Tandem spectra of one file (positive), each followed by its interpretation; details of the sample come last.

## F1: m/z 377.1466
243.0872=100 110.0712=32(C5H8N3+) 70.0655=14(C4H8N+) 120.0810=11(C8H10N+) 69.0339=9(C4H5O+) 86.0965=9(C5H12N+) 107.0491=8(C7H7O+) 143.0290=8 257.1524=8 72.0809=8(C4H10N+)
Interpretation: [M+H]+ of C17H20N4O6; best candidate, uncertain: Riboflavin, Cc1cc2nc3c(=O)[nH]c(=O)nc-3n(CC(O)C(O)C(O)CO)c2cc1C. Likely class: Pteridines and derivatives. (p = 0.69). Observed at 149 s.
Possible structures for C17H20N4O6 [M+H]+ (probability): Riboflavin, Cc1cc2nc3c(=O)[nH]c(=O)nc-3n(CC(O)C(O)C(O)CO)c2cc1C: 69% | Cc1cc2nc(-c3nnco3)c(=O)n(CC(O)C(O)C(O)CO)c2cc1C: 8% | Cc1cccc2c1nc1c(=O)n(C)c(=O)nc-1n2CC(O)C(O)C(O)CO: 7% | Cc1cc2nc3[nH]c(=O)n(CC(O)C(O)C(O)CO)c(=O)c3nc2cc1C: 6% | other: 10%

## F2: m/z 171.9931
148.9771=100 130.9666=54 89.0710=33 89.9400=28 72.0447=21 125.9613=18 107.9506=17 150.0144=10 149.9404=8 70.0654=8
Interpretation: Likely inorganic or metal-containing ion. (p = 0.80). Observed at 149 s.

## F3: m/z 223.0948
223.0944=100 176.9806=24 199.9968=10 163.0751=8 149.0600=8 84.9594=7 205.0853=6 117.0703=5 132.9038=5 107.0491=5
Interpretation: Losses from the precursor: H2O to 205.0853. By mass alone: 107.0491 C7H7O+. Observed at 155 s.

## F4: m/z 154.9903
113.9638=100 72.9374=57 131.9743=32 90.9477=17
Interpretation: Likely inorganic or metal-containing ion. (p = 0.80). Observed at 156 s.

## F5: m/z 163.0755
139.9822=100 163.0753=92(C10H11O2+ precursor) 117.0698=47(C9H9+ loss of CH2O2) 135.0798=42(C9H11O+ loss of CO) 140.0301=38 121.0649=31(C8H9O+ loss of C2H2O) 145.0648=29(C10H9O+ loss of H2O) 116.9661=29 80.9454=27 107.0492=27(C7H7O+ loss of C3H4O)
Interpretation: Ion formula C10H11O2+; adduct and structure open. (p = 0.93). Observed at 158 s.

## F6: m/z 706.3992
159.1129=100(C7H15N2O2+) 187.1077=75(C8H15N2O3+) 72.0811=62(C4H10N+) 86.0966=35(C5H12N+) 357.1753=31(C14H29O10+) 270.1454=29 339.1665=29 456.2450=26 171.0765=18(C7H11N2O3+) 438.2372=18(C22H34N2O7+•)
Interpretation: Likely formula C30H55N7O12 ([M+H]+, ion C30H56N7O12+). (p = 0.72). Observed at 159 s.
Possible structures for C30H55N7O12 [M+H]+ (probability): CC(C)CC(NC(=O)C(NC(=O)C(CO)NC(=O)C(NC(=O)C(NC(=O)C(N)CO)C(C)C)C(C)O)C(C)C)C(=O)NC(C(=O)O)C(C)O (in silico): 17% | other: 83%

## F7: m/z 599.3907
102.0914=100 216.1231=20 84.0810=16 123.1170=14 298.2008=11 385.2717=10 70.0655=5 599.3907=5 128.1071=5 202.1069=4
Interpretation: By mass alone: 123.1170 C9H15+, 102.0914 C5H12NO+, 84.0810 C5H10N+, 70.0655 C4H8N+. Commonly read as 84.0810 (lysine or pipecolate immonium), though other structures fit. Ranked ion formulas (unconfirmed): C31H55N2O9+, score 0.28. Observed at 159 s.

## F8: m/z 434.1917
104.1071=100(C5H14NO+) 375.1186=54(C14H25NaO8P+ loss of C3H9N) 146.9816=16(C2H5NaO4P+) 86.0965=15(C5H12N+) 251.1255=6(C12H20NaO4+) 120.0806=4(C8H10N+)
Interpretation: Tentatively the lipid LPC 9:1;O (C17H34NO8P, [M+Na]+). (p = 0.51). Observed at 159 s.

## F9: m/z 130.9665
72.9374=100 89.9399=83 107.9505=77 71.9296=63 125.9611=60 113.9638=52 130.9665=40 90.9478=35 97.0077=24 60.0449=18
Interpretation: Reads as iron adduct ion (FeC2H5NO2+). (p = 0.97). Observed at 160 s.

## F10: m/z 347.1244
347.1234=100(C17H19N2O6+ precursor) 301.1180=27(C16H17N2O4+ loss of CH2O2) 287.1030=26(C15H15N2O4+ loss of C2H4O2) 241.0975=22(C14H13N2O2+) 226.0869=20(C14H12NO2+) 138.0549=19(C7H8NO2+) 182.0813=17(C9H12NO3+) 166.0501=15(C8H8NO3+) 269.0919=14(C15H13N2O3+ loss of C2H6O3) 164.0711=12(C9H10NO2+)
Interpretation: Likely formula C17H18N2O6 ([M+H]+, ion C17H19N2O6+). (p = 0.81). Observed at 160 s.

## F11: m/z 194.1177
194.1177=100(C11H16NO2+ precursor) 135.0441=64(C8H7O2+ loss of C3H9N) 58.0656=17(C3H8N+) 107.0490=4(C7H7O+ loss of C4H9NO) 188.9243=3
Interpretation: [M]+ of C11H16NO2; best candidate, uncertain: (4-carboxyphenyl)methyl-trimethylazanium, C[N+](C)(C)Cc1ccc(C(=O)O)cc1. (p = 0.57). Observed at 162 s.
Possible structures for C11H16NO2 [M]+ (probability): (4-carboxyphenyl)methyl-trimethylazanium, C[N+](C)(C)Cc1ccc(C(=O)O)cc1: 57% | (3-carboxyphenyl)methyl-trimethylazanium, C[N+](C)(C)Cc1cccc(C(=O)O)c1: 6% | other: 37%

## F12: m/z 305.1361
305.1355=100(C15H22NaO5+ precursor) 261.1101=4(C13H18NaO4+ loss of C2H4O) 287.1254=3(C15H20NaO4+ loss of H2O) 218.0929=2 66.9718=2
Interpretation: Likely formula C15H22O5 ([M+Na]+, ion C15H22NaO5+). (p = 0.74). Observed at 165 s.

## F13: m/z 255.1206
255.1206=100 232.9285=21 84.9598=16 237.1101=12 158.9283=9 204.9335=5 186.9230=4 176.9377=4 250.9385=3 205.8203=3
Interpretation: Likely inorganic or metal-containing ion. (p = 0.80). Observed at 167 s.

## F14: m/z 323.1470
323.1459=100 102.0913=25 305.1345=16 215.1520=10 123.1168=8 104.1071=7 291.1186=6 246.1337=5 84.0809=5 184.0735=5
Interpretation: By mass alone: 123.1168 C9H15+, 104.1071 C5H14NO+, 102.0913 C5H12NO+, 84.0809 C5H10N+. Commonly read as 104.1071 (choline), 84.0809 (lysine or pipecolate immonium), though other structures fit. Ranked ion formulas (unconfirmed): C13H27N2O3S2+, score 0.20. Observed at 170 s.

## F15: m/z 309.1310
309.1304=100(C14H22NaO6+ precursor) 265.1048=18(C12H18NaO5+ loss of C2H4O) 76.0219=9 162.0227=8 291.1205=6(C14H20NaO5+ loss of H2O) 277.1043=6(C13H18NaO5+ loss of CH4O)
Interpretation: Best ion formula, uncertain: C14H22NaO6+. (p = 0.72). Observed at 171 s.

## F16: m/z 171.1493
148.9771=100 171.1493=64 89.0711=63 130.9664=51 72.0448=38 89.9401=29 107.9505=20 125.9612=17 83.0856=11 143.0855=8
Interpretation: Best ion formula, uncertain: C9H19N2O+. Much of the strong signal is not assigned to this ion. Observed at 171 s.

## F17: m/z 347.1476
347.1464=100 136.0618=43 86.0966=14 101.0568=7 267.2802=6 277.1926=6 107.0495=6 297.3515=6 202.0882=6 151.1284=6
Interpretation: By mass alone: 136.0618 C5H6N5+, 107.0495 C7H7O+, 86.0966 C5H12N+. Commonly read as 136.0618 (protonated adenine), 86.0966 (leucine or isoleucine immonium), though other structures fit. Observed at 172 s.

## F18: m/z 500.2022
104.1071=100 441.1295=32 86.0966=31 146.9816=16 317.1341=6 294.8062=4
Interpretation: Losses from the precursor: C3H9N to 441.1295. By mass alone: 104.1071 C5H14NO+, 86.0966 C5H12N+. Commonly read as 104.1071 (choline), 86.0966 (leucine or isoleucine immonium), though other structures fit. Observed at 173 s.

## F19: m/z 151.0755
151.0753=100(C9H11O2+ precursor) 120.0445=87 105.0699=87(C8H9+ loss of CH2O2) 92.0496=69 95.0857=39(C7H11+ loss of C2O2) 123.0802=38(C8H11O+ loss of CO) 128.0191=37 91.0544=33(C7H7+ loss of C2H4O2) 81.0700=29(C6H9+ loss of C3H2O2) 67.0545=28(C5H7+ loss of C4H4O2)
Interpretation: Ion formula C9H11O2+; adduct and structure open. (p = 0.99). Observed at 173 s.

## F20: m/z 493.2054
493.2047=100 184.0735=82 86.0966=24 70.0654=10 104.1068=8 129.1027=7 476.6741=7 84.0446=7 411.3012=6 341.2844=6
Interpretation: By mass alone: 129.1027 C6H13N2O+, 104.1068 C5H14NO+, 86.0966 C5H12N+, 84.0446 C4H6NO+, 70.0654 C4H8N+. Observed at 174 s.

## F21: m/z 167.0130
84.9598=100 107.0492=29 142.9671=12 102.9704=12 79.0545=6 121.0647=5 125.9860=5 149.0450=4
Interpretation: Likely inorganic or metal-containing ion. (p = 0.80). Observed at 174 s.

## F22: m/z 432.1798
285.1271=100(C13H21N2O3S+) 157.0684=44(C8H13OS+) 76.0219=41(C2H6NS+) 179.0490=39 125.0962=33(C8H13O+) 162.0220=32(C5H8NO3S+) 107.0856=16(C8H11+) 120.0809=15(C8H10N+) 86.0964=14(C5H12N+) 233.0575=13
Interpretation: Likely formula C18H29N3O7S ([M+H]+, ion C18H30N3O7S+). Likely class: Carboxylic acids and derivatives. (p = 0.84). Observed at 176 s.

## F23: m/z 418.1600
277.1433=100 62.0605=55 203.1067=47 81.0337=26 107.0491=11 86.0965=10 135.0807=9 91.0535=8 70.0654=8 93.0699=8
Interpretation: By mass alone: 135.0807 C9H11O+, 107.0491 C7H7O+, 93.0699 C7H9+, 86.0965 C5H12N+, 81.0337 C5H5O+, 70.0654 C4H8N+, 62.0605 C2H8NO+. Ranked ion formulas (unconfirmed): C20H24N3O7+, score 0.08. Observed at 176 s.

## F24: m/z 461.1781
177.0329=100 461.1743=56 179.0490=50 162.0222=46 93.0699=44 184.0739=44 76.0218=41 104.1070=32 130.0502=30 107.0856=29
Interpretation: By mass alone: 130.0502 C5H8NO3+, 107.0856 C8H11+, 104.1070 C5H14NO+, 93.0699 C7H9+. Commonly read as 104.1070 (choline), though other structures fit. Ranked ion formulas (unconfirmed): C20H33N2O6S2+, score 0.12. Observed at 177 s.

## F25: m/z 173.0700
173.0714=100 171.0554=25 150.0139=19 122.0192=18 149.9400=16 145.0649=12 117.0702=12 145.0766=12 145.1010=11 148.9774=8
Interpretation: Ion formula C10H9N2O+; adduct and structure open. Observed at 178 s.

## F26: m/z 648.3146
184.0733=100 104.1072=92(C5H14NO+) 86.0966=23(C5H12N+) 181.7938=6 89.9165=6 142.9887=5(C5H4O3P+)
Interpretation: Best ion formula, uncertain: C28H52NNaO12P+. Another ion of the same compound would help confirm this. (p = 0.56). Observed at 178 s.

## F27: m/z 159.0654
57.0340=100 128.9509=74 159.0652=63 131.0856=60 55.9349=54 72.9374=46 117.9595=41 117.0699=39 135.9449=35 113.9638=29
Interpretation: Best ion formula, uncertain: C7H11O4+. A better scan would help confirm this. Much of the strong signal is not assigned to this ion. Observed at 179 s.

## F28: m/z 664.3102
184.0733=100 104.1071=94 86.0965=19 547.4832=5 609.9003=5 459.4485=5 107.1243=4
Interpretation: By mass alone: 104.1071 C5H14NO+, 86.0965 C5H12N+. Commonly read as 104.1071 (choline), though other structures fit. Observed at 180 s.

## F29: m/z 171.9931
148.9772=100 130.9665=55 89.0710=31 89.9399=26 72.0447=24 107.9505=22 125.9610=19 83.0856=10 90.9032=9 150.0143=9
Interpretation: Likely inorganic or metal-containing ion. (p = 0.80). Observed at 180 s.

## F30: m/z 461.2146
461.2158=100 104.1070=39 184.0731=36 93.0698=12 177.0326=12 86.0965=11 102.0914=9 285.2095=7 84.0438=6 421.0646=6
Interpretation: By mass alone: 104.1070 C5H14NO+, 102.0914 C5H12NO+, 93.0698 C7H9+, 86.0965 C5H12N+, 84.0438 C4H6NO+. Commonly read as 104.1070 (choline), 84.0438 (glutamate or glutamine fragment), though other structures fit. Observed at 181 s.

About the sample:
Source: Mus musculus
Instrument: Q Exactive
Preparation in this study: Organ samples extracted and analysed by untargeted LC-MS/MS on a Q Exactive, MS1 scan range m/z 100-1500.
Sex: female
Dataset: ABX 3D Mouse Plates 22-28
